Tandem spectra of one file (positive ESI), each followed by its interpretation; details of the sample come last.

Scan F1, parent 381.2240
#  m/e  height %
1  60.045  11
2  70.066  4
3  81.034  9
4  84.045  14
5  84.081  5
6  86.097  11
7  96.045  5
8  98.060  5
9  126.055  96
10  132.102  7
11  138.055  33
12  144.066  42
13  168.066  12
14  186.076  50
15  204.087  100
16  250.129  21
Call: Tentative composition C16H33N2O8+. RT = 0.4 min.
Peaks: 60.045 = C2H6NO+ | 70.066 = C4H8N+ | 81.034 = C5H5O+ | 84.045 = C4H6NO+ | 84.081 = C5H10N+ | 86.097 = C5H12N+ | 96.045 = C5H6NO+ | 98.060 = C5H8NO+ | 126.055 = C6H8NO2+ | 132.102 = C6H14NO2+ | 138.055 = C7H8NO2+ | 144.066 = C6H10NO3+ | 168.066 = C8H10NO3+ | 186.076 = C8H12NO4+ | 204.087 = C8H14NO5+ | 250.129 = C10H20NO6+

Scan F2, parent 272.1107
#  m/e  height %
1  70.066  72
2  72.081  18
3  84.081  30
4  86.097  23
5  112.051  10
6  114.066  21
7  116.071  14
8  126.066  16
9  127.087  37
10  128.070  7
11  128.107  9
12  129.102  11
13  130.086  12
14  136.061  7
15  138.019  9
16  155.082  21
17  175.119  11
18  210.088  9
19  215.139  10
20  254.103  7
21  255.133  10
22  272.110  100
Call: Tentative composition C10H19NNaO6+. Another ion of the same compound would help confirm this. RT = 0.4 min.
Peaks: 70.066 = C4H8N+ | 72.081 = C4H10N+ | 84.081 = C5H10N+ | 86.097 = C5H12N+ | 116.071 = C5H10NO2+ | 128.070 = C6H10NO2+ | 128.107 = C7H14NO+ | 130.086 = C6H12NO2+ | 136.061 = C4H10NO4+ | 138.019 = C6H4NO3+ | 272.110 = C10H19NNaO6+ (precursor)

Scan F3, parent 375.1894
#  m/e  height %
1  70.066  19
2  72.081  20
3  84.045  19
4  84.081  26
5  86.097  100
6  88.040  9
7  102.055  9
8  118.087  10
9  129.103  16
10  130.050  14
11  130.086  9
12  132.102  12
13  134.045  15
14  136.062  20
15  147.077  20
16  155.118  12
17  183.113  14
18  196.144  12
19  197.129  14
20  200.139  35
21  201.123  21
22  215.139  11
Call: Tentatively Leu-Asn-Glu, CC(C)CC(N)C(=O)NC(CC(N)=O)C(=O)NC(CCC(=O)O)C(=O)O or a related isomer (C15H26N4O7, [M+H]+). Likely class: Polypeptides. RT = 0.4 min.
Peaks: 70.066 = C4H8N+ | 72.081 = C4H10N+ | 84.045 = C4H6NO+ | 84.081 = C5H10N+ | 86.097 = C5H12N+ | 88.040 = C3H6NO2+ | 102.055 = C4H8NO2+ | 118.087 = C5H12NO2+ | 129.103 = C6H13N2O+ | 130.050 = C5H8NO3+ | 130.086 = C6H12NO2+ | 132.102 = C6H14NO2+ | 134.045 = C4H8NO4+ | 147.077 = C5H11N2O3+ | 155.118 = C8H15N2O+ | 183.113 = C9H15N2O2+ | 196.144 = C10H18N3O+ | 197.129 = C10H17N2O2+ | 200.139 = C9H18N3O2+ | 201.123 = C9H17N2O3+ | 215.139 = C10H19N2O3+

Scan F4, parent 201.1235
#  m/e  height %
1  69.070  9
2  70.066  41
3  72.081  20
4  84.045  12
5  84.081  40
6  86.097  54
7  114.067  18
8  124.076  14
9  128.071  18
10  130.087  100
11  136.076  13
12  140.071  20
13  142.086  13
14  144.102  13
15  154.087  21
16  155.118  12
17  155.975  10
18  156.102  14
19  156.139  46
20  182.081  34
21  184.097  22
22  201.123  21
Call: Ion C9H17N2O3+, likely [M+H]+ of C9H16N2O3; structure open. RT = 0.5 min.
Peaks: 69.070 = C5H9+ | 70.066 = C4H8N+ | 72.081 = C4H10N+ | 84.045 = C4H6NO+ | 84.081 = C5H10N+ | 86.097 = C5H12N+ | 124.076 = C7H10NO+ | 128.071 = C6H10NO2+ | 130.087 = C6H12NO2+ | 136.076 = C8H10NO+ | 140.071 = C7H10NO2+ | 142.086 = C7H12NO2+ | 144.102 = C7H14NO2+ | 154.087 = C8H12NO2+ | 155.118 = C8H15N2O+ | 156.102 = C8H14NO2+ | 184.097 = C9H14NO3+ | 201.123 = C9H17N2O3+ (precursor)

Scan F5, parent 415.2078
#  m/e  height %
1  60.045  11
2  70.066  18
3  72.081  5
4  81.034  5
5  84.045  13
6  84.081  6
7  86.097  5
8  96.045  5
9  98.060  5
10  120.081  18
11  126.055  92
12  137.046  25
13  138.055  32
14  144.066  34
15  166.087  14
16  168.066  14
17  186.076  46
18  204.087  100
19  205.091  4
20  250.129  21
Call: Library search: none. Candidate ion formulas, none certain: C19H31N2O8+, score 0.51. Under C19H31N2O8+: main product ions: 250.129 C10H20NO6+, 204.087 C8H14NO5+, 186.076 C8H12NO4+, 168.066 C8H10NO3+, 166.087 C9H12NO2+, 144.066 C6H10NO3+, 138.055 C7H8NO2+, 126.055 C6H8NO2+, 120.081 C8H10N+, 98.060 C5H8NO+, 96.045 C5H6NO+, 86.097 C5H12N+, 84.081 C5H10N+, 84.045 C4H6NO+, 81.034 C5H5O+, 72.081 C4H10N+, 70.066 C4H8N+, 60.045 C2H6NO+. RT = 0.5 min

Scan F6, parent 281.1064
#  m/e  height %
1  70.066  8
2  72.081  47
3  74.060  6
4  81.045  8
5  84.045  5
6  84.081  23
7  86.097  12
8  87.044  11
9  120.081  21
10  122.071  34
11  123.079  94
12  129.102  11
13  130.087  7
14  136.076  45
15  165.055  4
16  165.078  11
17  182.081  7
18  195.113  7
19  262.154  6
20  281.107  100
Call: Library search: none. Candidate ion formulas, none certain: C12H17N4O2S+, score 0.57. The first would be C12H16N4O2S as [M+H]+. Under C12H17N4O2S+: peaks explained: 195.113 C10H15N2O2+, 165.078 C7H9N4O+, 136.076 C8H10NO+, 130.087 C6H12NO2+, 129.102 C6H13N2O+, 122.071 C6H8N3+, 120.081 C8H10N+, 87.044 C4H7O2+, 86.097 C5H12N+, 84.081 C5H10N+, 84.045 C4H6NO+, 81.045 C4H5N2+, 74.060 C3H8NO+, 72.081 C4H10N+, 70.066 C4H8N+. RT = 0.5 min

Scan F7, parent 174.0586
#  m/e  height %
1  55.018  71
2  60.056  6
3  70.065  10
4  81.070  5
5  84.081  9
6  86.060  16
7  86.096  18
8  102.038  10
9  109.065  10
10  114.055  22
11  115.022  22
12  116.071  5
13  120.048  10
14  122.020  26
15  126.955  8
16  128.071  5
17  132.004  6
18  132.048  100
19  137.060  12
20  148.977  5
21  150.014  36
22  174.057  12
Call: Tentative composition C7H12NO2S+. Another ion of the same compound would help confirm this. RT = 0.6 min.
Peaks: 55.018 = C3H3O+ | 70.065 = C4H8N+ | 81.070 = C6H9+ | 84.081 = C5H10N+ | 86.060 = C4H8NO+ | 86.096 = C5H12N+ | 102.038 = C4H8NS+ | 109.065 = C7H9O+ | 114.055 = C5H8NO2+ | 115.022 = C5H7OS+ | 116.071 = C5H10NO2+ | 120.048 = C4H10NOS+ | 128.071 = C6H10NO2+ | 132.048 = C5H10NOS+ | 174.057 = C7H12NO2S+ (precursor)

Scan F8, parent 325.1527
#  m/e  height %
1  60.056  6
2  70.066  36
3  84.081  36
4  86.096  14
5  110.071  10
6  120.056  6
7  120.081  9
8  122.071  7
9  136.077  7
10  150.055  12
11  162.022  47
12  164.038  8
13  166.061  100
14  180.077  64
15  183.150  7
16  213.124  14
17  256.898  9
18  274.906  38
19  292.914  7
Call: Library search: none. No formula scored well. Small ions: 122.071 C6H8N3+, 120.081 C8H10N+, 110.071 C5H8N3+, 86.096 C5H12N+, 84.081 C5H10N+, 70.066 C4H8N+. Often a marker: 84.081 (lysine or pipecolate immonium), 70.066 (proline immonium); isomers are possible. RT = 0.7 min

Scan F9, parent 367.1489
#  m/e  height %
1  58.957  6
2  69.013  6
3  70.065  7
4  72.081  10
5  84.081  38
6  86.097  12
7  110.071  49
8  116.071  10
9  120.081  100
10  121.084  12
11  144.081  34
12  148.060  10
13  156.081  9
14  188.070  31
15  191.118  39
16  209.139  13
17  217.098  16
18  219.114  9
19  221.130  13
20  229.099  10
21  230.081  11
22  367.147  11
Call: Ion C17H23N2O7+, likely [M+H]+ of C17H22N2O7; structure open. A better scan would help confirm this. RT = 0.8 min.
Chance of each structure for C17H22N2O7 [M+H]+: Tryptophan 2-C-mannoside, NC(Cc1c(C2OC(CO)C(O)C(O)C2O)[nH]c2ccccc12)C(=O)O (0.17) | O=C(O)C1Cc2c([nH]c3ccccc23)C(C(O)C(O)C(O)C(O)CO)N1 (0.06) | 1-beta-D-Glucopyranosyl-L-tryptophan, NC(Cc1cn(C2OC(CO)C(O)C(O)C2O)c2ccccc12)C(=O)O (0.03) | other (0.74)
Peaks: 70.065 = C4H8N+ | 72.081 = C4H10N+ | 84.081 = C5H10N+ | 86.097 = C5H12N+ | 116.071 = C5H10NO2+ | 120.081 = C8H10N+ | 144.081 = C10H10N+ | 148.060 = C5H10NO4+ | 156.081 = C11H10N+ | 188.070 = C11H10NO2+ | 191.118 = C11H15N2O+ | 217.098 = C12H13N2O2+ | 230.081 = C13H12NO3+ | 367.147 = C17H23N2O7+ (precursor)

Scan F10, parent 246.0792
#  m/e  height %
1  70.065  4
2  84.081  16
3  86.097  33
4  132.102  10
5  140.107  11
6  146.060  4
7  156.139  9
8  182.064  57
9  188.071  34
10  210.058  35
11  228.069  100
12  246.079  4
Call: Tentative composition C10H16NO4S+. RT = 0.8 min.
Peaks: 70.065 = C4H8N+ | 84.081 = C5H10N+ | 86.097 = C5H12N+ | 132.102 = C6H14NO2+ | 140.107 = C8H14NO+ | 146.060 = C9H8NO+ | 182.064 = C9H12NOS+ | 210.058 = C10H12NO2S+ | 228.069 = C10H14NO3S+ | 246.079 = C10H16NO4S+ (precursor)

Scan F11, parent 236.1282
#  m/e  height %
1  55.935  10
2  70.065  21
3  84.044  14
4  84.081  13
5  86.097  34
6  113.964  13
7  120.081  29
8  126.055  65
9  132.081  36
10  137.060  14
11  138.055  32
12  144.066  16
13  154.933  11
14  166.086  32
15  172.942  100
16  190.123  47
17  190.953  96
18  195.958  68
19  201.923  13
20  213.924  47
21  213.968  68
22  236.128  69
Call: Ion C13H18NO3+, likely [M+H]+ of C13H17NO3; structure open. RT = 0.9 min

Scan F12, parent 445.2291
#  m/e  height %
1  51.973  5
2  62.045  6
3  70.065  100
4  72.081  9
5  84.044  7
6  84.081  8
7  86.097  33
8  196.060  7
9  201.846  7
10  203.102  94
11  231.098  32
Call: Tentative composition C19H33N4O8+. RT = 1.0 min.
Peaks: 70.065 = C4H8N+ | 72.081 = C4H10N+ | 84.044 = C4H6NO+ | 84.081 = C5H10N+ | 86.097 = C5H12N+ | 203.102 = C8H15N2O4+ | 231.098 = C9H15N2O5+

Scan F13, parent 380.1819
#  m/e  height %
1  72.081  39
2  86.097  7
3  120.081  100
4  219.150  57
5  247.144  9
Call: Tentatively Val-Phe-Asp, CC(C)C(N)C(=O)NC(Cc1ccccc1)C(=O)NC(CC(=O)O)C(=O)O or a related isomer (C18H25N3O6, [M+H]+). RT = 1.1 min.
Chance of each structure for C18H25N3O6 [M+H]+: Val-Phe-Asp, CC(C)C(N)C(=O)NC(Cc1ccccc1)C(=O)NC(CC(=O)O)C(=O)O (0.63) | other (0.37)
Peaks: 72.081 = C4H10N+ | 86.097 = C5H12N+ | 120.081 = C8H10N+ | 219.150 = C13H19N2O+ | 247.144 = C14H19N2O2+

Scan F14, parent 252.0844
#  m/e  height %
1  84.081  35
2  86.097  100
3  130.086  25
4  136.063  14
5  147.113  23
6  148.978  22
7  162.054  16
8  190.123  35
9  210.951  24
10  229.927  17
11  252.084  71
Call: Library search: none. No formula scored well. Small ions: 147.113 C6H15N2O2+, 130.086 C6H12NO2+, 86.097 C5H12N+, 84.081 C5H10N+. Often a marker: 86.097 (leucine or isoleucine immonium), 84.081 (lysine or pipecolate immonium); isomers are possible. RT = 1.1 min

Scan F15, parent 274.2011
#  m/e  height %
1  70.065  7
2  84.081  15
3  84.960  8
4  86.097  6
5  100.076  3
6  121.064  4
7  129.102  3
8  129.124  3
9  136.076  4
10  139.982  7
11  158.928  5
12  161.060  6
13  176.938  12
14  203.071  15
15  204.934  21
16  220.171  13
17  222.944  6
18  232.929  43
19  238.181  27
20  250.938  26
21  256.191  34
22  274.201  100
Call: Ion formula C14H28NO4+; adduct and structure open. A better scan would help confirm this. RT = 1.2 min

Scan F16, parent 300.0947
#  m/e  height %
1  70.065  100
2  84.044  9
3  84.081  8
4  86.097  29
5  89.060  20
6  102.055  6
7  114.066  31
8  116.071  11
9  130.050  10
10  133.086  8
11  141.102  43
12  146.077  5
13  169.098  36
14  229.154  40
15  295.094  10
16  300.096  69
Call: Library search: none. No formula scored well. Small ions: 169.098 C8H13N2O2+, 141.102 C7H13N2O+, 133.086 C6H13O3+, 130.050 C5H8NO3+, 116.071 C5H10NO2+, 114.066 C4H8N3O+, 102.055 C4H8NO2+, 89.060 C4H9O2+, 86.097 C5H12N+, 84.081 C5H10N+, 84.044 C4H6NO+, 70.065 C4H8N+. Often a marker: 89.060 (polyethylene glycol unit), 86.097 (leucine or isoleucine immonium), 70.065 (proline immonium); isomers are possible. RT = 1.4 min

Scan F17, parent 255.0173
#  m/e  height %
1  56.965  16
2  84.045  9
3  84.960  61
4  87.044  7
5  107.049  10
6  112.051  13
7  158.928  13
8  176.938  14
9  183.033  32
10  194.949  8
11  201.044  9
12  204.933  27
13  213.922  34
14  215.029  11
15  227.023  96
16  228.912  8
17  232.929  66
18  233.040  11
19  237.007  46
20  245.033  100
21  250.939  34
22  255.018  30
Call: Probably not a sample metabolite as such: calcium adduct ion, CaC6H14NO5Cl+. RT = 1.4 min

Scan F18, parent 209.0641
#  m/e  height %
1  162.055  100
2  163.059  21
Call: Ion C10H10NO4+, likely [M+H]+ of C10H9NO4; structure open. The selected precursor is its M+1 isotope peak. RT = 1.5 min

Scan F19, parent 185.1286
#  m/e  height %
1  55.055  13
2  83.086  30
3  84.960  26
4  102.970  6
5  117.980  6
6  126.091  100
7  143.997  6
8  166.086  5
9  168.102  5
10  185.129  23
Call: Tentative composition C9H17N2O2+. Possibly formed in the source. RT = 1.6 min.
Peaks: 55.055 = C4H7+ | 83.086 = C6H11+ | 126.091 = C7H12NO+ | 168.102 = C9H14NO2+ | 185.129 = C9H17N2O2+ (precursor)

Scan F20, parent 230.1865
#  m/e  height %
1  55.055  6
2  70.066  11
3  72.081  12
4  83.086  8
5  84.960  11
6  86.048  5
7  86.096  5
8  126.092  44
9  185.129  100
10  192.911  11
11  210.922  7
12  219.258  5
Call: Tentative composition C11H24N3O2+. RT = 1.7 min.
Peaks: 55.055 = C4H7+ | 70.066 = C4H8N+ | 72.081 = C4H10N+ | 83.086 = C6H11+ | 86.096 = C5H12N+ | 126.092 = C7H12NO+ | 185.129 = C9H17N2O2+

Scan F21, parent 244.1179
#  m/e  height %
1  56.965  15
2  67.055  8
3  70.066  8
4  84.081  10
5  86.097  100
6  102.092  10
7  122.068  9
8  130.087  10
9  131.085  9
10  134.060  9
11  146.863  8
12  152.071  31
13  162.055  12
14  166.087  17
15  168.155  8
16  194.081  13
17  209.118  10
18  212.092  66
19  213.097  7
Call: Ion C11H18NO5+, likely [M+H]+ of C11H17NO5; structure open. RT = 1.7 min.
Peaks: 67.055 = C5H7+ | 70.066 = C4H8N+ | 84.081 = C5H10N+ | 86.097 = C5H12N+ | 102.092 = C5H12NO+ | 130.087 = C6H12NO2+ | 131.085 = C10H11+ | 134.060 = C8H8NO+ | 152.071 = C8H10NO2+ | 162.055 = C9H8NO2+ | 166.087 = C9H12NO2+ | 194.081 = C10H12NO3+ | 212.092 = C10H14NO4+

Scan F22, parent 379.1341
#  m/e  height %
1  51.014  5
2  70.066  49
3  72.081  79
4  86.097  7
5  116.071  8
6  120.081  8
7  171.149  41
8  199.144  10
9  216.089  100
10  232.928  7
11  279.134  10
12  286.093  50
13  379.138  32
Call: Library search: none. No formula scored well. Small ions: 120.081 C8H10N+, 116.071 C5H10NO2+, 86.097 C5H12N+, 72.081 C4H10N+, 70.066 C4H8N+. Often a marker: 70.066 (proline immonium); isomers are possible. RT = 1.8 min
